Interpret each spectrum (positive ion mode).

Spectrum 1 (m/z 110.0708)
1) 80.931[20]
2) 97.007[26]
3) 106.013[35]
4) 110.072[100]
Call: Best ion formula, uncertain: C5H8N3+. Elutes at 838 s.

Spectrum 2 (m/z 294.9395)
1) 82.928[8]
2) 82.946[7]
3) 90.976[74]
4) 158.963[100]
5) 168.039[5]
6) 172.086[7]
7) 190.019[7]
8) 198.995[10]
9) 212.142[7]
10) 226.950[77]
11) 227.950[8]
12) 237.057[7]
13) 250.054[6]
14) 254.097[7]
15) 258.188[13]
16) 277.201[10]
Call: Reads as salt cluster ion (C4O4F6Na3+). (p = 0.97). Elutes at 845 s.

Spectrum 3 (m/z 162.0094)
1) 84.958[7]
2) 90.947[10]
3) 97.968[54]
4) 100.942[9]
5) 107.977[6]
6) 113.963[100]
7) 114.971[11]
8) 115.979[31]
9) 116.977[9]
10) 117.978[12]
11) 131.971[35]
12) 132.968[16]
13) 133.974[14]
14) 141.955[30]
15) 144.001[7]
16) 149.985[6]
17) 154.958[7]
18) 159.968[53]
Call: Reads as inorganic or metal-containing ion. (p = 0.80). Elutes at 899 s.

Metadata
Species: Mus musculus
Mass spectrometer: maXis
Study: CalTech murine model autism study
